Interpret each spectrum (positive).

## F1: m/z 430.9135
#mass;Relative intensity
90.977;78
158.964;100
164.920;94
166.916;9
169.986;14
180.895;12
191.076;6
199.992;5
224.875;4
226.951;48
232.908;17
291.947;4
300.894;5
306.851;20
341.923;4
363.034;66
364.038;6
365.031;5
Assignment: Likely inorganic or metal-containing ion. It comes off at 0.6 min.

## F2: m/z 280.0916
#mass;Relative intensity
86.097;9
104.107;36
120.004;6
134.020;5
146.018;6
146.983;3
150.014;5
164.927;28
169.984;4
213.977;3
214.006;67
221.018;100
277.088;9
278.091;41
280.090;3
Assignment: Main product ions: 221.018 C5H11NaO6P+, 104.107 C5H14NO+, 86.097 C5H12N+. [M+Na]+ of C8H20NO6P; a weak lead is Glycero-3-phosphocholine, C[N+](C)(C)CCOP(=O)([O-])OCC(O)CO or something close to it. It comes off at 0.6 min.
Ranked candidates for C8H20NO6P [M+Na]+: Glycero-3-phosphocholine, C[N+](C)(C)CCOP(=O)([O-])OCC(O)CO, p=0.34 | beta-glycerylphosphocholine, C[N+](C)(C)CCOP(=O)([O-])OC(CO)CO, p=0.03 | none of these, p=0.63

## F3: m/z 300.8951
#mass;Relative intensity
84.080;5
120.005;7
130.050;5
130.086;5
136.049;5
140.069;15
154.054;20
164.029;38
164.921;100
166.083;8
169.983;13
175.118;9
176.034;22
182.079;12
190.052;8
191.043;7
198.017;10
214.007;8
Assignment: Likely inorganic or metal-containing ion. A better scan would help confirm this. It comes off at 0.6 min.

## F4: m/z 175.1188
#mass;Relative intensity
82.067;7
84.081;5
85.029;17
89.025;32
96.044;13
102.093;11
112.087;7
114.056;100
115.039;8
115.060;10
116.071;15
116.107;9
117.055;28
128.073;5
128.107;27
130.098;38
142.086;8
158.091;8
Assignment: [M+H]+ of C6H14N4O2; best candidate, uncertain: Arginine, NC(N)=NCCCC(N)C(=O)O. Class: Carboxylic acids and derivatives. A better scan would help confirm this. It comes off at 0.7 min.
Ranked candidates for C6H14N4O2 [M+H]+: Arginine, NC(N)=NCCCC(N)C(=O)O, p=0.58 | none of these, p=0.42

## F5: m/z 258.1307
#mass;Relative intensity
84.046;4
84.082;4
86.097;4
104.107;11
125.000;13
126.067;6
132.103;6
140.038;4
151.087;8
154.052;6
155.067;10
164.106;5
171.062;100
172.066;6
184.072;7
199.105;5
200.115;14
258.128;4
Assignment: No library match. Formula: undetermined. Small ions: 151.087 C8H11N2O+, 104.107 C5H14NO+. It comes off at 0.7 min.

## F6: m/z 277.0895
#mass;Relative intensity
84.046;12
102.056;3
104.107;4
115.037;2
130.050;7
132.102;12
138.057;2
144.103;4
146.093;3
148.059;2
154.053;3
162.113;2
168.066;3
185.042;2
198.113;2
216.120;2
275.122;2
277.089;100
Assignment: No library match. Formula: undetermined. Mass differences fit C6H10O5 to 115.037. Small ions: 168.066 C8H10NO3+, 130.050 C5H8NO3+. It comes off at 0.7 min.

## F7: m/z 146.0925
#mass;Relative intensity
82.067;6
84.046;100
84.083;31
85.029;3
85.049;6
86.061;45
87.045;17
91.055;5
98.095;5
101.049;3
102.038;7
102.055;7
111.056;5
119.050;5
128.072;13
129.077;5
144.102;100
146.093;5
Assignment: Composition C5H12N3O2+; not identified further. A better scan would help confirm this. It comes off at 0.7 min.

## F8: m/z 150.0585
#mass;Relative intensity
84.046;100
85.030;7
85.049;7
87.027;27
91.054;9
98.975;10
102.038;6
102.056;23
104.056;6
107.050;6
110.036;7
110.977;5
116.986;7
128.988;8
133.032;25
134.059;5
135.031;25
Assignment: Composition C5H12NO2S+; not identified further. A better scan would help confirm this. It comes off at 0.7 min.

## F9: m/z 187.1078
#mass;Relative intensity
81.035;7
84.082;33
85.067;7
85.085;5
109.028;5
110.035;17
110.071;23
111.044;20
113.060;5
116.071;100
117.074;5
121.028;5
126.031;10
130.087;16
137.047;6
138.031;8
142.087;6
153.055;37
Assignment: C8H15N2O3+; most likely C8H14N2O3 as [M+H]+. No structure assigned. A better scan would help confirm this. It comes off at 0.9 min.
Ranked candidates for C8H14N2O3 [M+H]+: Alanyl-proline, CC(N)C(=O)N1CCCC1C(=O)O, p=0.11 | 1-[2-(methylamino)acetyl]pyrrolidine-2-carboxylic acid, CNCC(=O)N1CCCC1C(=O)O, p=0.03 | none of these, p=0.86

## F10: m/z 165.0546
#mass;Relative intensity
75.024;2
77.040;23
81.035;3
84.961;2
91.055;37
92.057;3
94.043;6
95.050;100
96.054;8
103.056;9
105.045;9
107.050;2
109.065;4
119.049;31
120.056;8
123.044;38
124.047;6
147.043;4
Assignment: Best ion formula, uncertain: C9H9O3+. A better scan would help confirm this. It comes off at 1.0 min.

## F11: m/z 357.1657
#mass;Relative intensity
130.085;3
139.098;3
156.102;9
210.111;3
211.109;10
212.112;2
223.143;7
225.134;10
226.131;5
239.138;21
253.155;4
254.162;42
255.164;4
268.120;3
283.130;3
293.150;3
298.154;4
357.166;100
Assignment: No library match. Formula: undetermined. Mass differences fit C6H10O4 to 211.109. Small ions: 139.098 C6H11N4+. It comes off at 1.1 min.

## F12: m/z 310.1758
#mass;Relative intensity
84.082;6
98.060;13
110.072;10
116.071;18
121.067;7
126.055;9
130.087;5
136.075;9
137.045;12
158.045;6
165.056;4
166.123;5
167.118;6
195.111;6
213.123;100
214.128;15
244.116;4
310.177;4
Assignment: Assigned ions: 213.123 C10H17N2O3+, 116.071 C5H10NO2+, 110.072 C5H8N3+, 98.060 C5H8NO+. [M+H]+ of C15H23N3O4; a weak lead is Pro-Pro-Pro, O=C(O)C1CCCN1C(=O)C1CCCN1C(=O)C1CCCN1 or something close to it. It comes off at 1.2 min.
Ranked candidates for C15H23N3O4 [M+H]+: Pro-Pro-Pro, O=C(O)C1CCCN1C(=O)C1CCCN1C(=O)C1CCCN1, p=0.66 | none of these, p=0.34

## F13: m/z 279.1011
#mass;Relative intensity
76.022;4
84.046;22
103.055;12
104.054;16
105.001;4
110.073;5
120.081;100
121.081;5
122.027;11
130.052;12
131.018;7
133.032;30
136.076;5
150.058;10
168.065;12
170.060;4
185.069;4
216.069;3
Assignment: Assigned ions: 168.065 C8H10NO3+, 133.032 C5H9O2S+, 122.027 C3H8NO2S+, 120.081 C8H10N+, 104.054 C4H10NS+, 103.055 C8H7+. [M+H]+ of C10H18N2O5S; best candidate, uncertain: gamma-Glutamylmethionine, CSCCC(NC(=O)CCC(N)C(=O)O)C(=O)O. It comes off at 1.3 min.
Ranked candidates for C10H18N2O5S [M+H]+: gamma-Glutamylmethionine, CSCCC(NC(=O)CCC(N)C(=O)O)C(=O)O, p=0.53 | none of these, p=0.47

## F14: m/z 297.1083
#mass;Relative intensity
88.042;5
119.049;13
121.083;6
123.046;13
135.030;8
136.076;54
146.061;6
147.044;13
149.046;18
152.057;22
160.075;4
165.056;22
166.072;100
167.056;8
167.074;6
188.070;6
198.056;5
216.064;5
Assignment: Composition C13H17N2O6+; not identified further. A better scan would help confirm this. It comes off at 1.4 min.

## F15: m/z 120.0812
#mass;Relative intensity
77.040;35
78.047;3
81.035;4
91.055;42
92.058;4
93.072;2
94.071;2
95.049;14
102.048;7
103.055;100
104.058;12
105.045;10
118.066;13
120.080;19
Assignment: Best ion formula, uncertain: C8H10N+. A better scan would help confirm this. It comes off at 1.4 min.

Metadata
Source: Kyphosus cinerascens
MS platform: maXis
Preparation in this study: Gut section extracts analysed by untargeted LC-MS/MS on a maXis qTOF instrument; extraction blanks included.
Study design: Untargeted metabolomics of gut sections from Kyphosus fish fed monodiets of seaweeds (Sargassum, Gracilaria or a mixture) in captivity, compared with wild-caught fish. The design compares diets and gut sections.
Sample: treatment: wild diet; material: gut (foregut or midgut); setting: wild-caught
Study: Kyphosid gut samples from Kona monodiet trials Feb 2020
Keywords: fish, seaweed, digestion, metabolomics
